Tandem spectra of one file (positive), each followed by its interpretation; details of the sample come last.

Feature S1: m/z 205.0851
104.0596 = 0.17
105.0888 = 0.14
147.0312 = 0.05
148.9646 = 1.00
Best ion formula, uncertain: C12H13O3+. This scan alone may not settle the call. Much of the strong signal is not assigned to this ion. Observed at 25.0 min.

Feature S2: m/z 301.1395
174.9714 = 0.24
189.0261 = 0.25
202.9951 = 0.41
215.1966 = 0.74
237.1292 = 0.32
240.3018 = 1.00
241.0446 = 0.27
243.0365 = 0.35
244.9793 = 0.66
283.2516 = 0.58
Best ion formula, uncertain: C16H22NaO4+. This scan alone may not settle the call. Observed at 24.7 min.

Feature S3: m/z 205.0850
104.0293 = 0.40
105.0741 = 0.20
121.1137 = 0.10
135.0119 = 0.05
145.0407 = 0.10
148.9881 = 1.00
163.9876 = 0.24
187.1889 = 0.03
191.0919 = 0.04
Best ion formula, uncertain: C12H13O3+. This scan alone may not settle the call. Much of the strong signal is not assigned to this ion. Observed at 24.8 min.

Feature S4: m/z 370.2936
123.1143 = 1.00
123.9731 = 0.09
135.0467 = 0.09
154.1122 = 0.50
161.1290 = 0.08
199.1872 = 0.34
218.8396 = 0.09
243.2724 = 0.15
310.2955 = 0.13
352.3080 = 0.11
Best ion formula, uncertain: C21H40NO4+. Much of the strong signal is not assigned to this ion. Observed at 24.3 min.

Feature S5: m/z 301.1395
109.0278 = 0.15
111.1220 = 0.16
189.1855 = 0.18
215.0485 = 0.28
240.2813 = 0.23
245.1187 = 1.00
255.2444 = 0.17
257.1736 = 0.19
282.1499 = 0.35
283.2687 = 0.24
The ion is C16H22NaO4+. This ion alone may not settle the call. Observed at 24.0 min.

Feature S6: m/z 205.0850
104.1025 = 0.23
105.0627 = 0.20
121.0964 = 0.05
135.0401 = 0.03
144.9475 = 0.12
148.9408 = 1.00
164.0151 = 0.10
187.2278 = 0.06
Best ion formula, uncertain: C12H13O3+. This scan alone may not settle the call. Much of the strong signal is not assigned to this ion. Observed at 25.9 min.

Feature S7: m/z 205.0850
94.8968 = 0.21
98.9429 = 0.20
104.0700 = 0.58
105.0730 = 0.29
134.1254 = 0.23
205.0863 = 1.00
Best ion formula, uncertain: C12H13O3+. This scan alone may not settle the call. Observed at 25.7 min.

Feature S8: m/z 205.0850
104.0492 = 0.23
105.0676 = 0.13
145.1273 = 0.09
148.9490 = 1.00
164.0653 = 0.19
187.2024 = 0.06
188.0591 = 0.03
Best ion formula, uncertain: C12H13O3+. This scan alone may not settle the call. Much of the strong signal is not assigned to this ion. Observed at 24.4 min.

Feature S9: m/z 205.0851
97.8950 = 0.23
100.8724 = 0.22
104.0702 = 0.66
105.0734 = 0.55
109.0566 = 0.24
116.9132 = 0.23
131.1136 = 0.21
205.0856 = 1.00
Best ion formula, uncertain: C12H13O3+. This scan alone may not settle the call. Observed at 25.0 min.

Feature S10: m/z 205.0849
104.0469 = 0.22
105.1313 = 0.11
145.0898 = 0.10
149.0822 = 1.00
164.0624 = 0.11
Best ion formula, uncertain: C12H13O3+. This scan alone may not settle the call. Much of the strong signal is not assigned to this ion. Observed at 26.5 min.

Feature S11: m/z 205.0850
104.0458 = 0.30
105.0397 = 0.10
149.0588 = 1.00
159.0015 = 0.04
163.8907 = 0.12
Best ion formula, uncertain: C12H13O3+. Confidence 0.59. Observed at 25.2 min.
Annotated peaks: 149.0588 = C9H9O2+

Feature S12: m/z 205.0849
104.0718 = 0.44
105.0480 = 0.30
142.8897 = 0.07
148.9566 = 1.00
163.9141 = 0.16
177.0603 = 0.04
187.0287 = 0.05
Best ion formula, uncertain: C12H13O3+. This scan alone may not settle the call. Much of the strong signal is not assigned to this ion. Observed at 26.0 min.

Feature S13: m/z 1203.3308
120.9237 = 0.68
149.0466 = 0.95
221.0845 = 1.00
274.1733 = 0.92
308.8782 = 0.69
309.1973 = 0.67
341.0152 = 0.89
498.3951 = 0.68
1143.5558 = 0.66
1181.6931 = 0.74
Likely siloxane background ion. This scan alone may not settle the call. Confidence 0.93. Observed at 25.7 min.

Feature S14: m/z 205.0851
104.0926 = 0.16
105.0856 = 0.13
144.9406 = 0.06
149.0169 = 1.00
Best ion formula, uncertain: C12H13O3+. This scan alone may not settle the call. Much of the strong signal is not assigned to this ion. Observed at 26.4 min.

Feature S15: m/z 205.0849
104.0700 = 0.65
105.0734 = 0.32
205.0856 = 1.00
Best ion formula, uncertain: C12H13O3+. This scan alone may not settle the call. Observed at 25.4 min.

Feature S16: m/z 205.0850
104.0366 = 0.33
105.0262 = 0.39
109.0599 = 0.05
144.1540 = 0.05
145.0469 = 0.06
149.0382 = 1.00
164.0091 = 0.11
Best ion formula, uncertain: C12H13O3+. This scan alone may not settle the call. Observed at 26.7 min.

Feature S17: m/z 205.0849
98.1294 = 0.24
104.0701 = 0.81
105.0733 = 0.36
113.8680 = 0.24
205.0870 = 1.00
Best ion formula, uncertain: C12H13O3+. This scan alone may not settle the call. Observed at 26.5 min.

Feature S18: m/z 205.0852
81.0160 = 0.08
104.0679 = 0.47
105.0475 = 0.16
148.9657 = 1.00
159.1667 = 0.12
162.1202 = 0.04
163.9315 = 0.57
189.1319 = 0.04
Best ion formula, uncertain: C12H13O3+. This scan alone may not settle the call. Much of the strong signal is not assigned to this ion. Observed at 24.6 min.

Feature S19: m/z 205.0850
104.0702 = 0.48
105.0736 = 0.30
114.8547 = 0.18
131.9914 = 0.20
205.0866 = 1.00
Best ion formula, uncertain: C12H13O3+. This scan alone may not settle the call. Observed at 25.9 min.

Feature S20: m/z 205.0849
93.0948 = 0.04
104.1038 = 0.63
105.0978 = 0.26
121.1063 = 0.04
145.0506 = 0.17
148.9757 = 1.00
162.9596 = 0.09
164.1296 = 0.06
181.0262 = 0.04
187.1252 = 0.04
Best ion formula, uncertain: C12H13O3+. This scan alone may not settle the call. Much of the strong signal is not assigned to this ion. Observed at 25.4 min.

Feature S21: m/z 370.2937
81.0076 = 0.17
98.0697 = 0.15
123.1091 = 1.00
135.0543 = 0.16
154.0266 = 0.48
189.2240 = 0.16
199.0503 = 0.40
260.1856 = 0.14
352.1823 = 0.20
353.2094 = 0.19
Best ion formula, uncertain: C21H40NO4+. Observed at 25.2 min.

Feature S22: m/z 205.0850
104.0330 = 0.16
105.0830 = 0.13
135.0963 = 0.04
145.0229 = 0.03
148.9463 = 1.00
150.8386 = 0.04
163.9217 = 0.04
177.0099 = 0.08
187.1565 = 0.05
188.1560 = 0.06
Best ion formula, uncertain: C12H13O3+. This scan alone may not settle the call. Much of the strong signal is not assigned to this ion. Observed at 25.7 min.

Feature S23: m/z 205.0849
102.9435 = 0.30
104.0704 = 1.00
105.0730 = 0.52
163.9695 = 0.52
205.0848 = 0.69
Best ion formula, uncertain: C12H13O3+. This scan alone may not settle the call. Observed at 26.2 min.

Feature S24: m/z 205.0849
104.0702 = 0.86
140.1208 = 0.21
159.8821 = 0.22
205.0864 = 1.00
Best ion formula, uncertain: C12H13O3+. This scan alone may not settle the call. Observed at 26.0 min.

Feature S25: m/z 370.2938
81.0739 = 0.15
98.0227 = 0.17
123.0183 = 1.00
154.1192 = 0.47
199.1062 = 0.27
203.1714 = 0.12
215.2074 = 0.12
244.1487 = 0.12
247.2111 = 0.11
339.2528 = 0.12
Best ion formula, uncertain: C21H40NO4+. Much of the strong signal is not assigned to this ion. Observed at 23.9 min.

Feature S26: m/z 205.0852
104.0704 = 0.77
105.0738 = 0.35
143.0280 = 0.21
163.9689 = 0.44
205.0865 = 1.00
Best ion formula, uncertain: C12H13O3+. This scan alone may not settle the call. Observed at 24.6 min.

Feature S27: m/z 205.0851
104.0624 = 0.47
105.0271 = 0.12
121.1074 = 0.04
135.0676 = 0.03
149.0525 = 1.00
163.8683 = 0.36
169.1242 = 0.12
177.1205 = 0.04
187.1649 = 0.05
Best ion formula, uncertain: C12H13O3+. This scan alone may not settle the call. Much of the strong signal is not assigned to this ion. Observed at 24.2 min.

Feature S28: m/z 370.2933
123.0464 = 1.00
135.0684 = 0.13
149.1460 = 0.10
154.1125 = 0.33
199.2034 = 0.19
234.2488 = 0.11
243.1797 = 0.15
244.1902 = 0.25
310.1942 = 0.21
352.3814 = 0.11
Best ion formula, uncertain: C21H40NO4+. Observed at 25.8 min.

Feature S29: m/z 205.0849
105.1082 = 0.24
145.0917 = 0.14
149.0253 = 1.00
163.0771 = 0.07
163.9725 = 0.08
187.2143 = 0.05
Best ion formula, uncertain: C12H13O3+. This scan alone may not settle the call. Much of the strong signal is not assigned to this ion. Observed at 26.2 min.

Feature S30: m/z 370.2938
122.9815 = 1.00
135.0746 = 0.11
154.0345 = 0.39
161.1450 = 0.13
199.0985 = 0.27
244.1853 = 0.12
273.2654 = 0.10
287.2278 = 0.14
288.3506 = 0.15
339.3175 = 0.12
Best ion formula, uncertain: C21H40NO4+. Observed at 24.6 min.

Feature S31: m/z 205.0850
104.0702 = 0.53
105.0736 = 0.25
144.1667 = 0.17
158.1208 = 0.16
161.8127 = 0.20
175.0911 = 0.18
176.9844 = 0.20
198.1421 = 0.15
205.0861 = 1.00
Best ion formula, uncertain: C12H13O3+. This scan alone may not settle the call. Observed at 24.4 min.

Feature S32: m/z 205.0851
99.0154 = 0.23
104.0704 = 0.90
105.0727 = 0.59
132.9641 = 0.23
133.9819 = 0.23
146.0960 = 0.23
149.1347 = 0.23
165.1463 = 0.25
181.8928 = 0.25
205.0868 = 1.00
Best ion formula, uncertain: C12H13O3+. This scan alone may not settle the call. Observed at 26.3 min.

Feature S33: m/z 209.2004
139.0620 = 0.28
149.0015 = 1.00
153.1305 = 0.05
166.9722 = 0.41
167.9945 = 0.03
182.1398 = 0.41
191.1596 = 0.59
Best ion formula, uncertain: C13H25N2+. This scan alone may not settle the call. Much of the strong signal is not assigned to this ion. Observed at 26.7 min.

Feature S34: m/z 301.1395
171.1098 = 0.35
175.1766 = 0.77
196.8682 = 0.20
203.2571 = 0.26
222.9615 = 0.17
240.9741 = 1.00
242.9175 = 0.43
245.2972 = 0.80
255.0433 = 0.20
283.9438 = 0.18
Best ion formula, uncertain: C16H22NaO4+. This scan alone may not settle the call. Observed at 26.0 min.

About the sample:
Instrument: LTQ Velos ETD
Method: LC-MS/MS lipidomics positive mode
Run type: blank
Dataset: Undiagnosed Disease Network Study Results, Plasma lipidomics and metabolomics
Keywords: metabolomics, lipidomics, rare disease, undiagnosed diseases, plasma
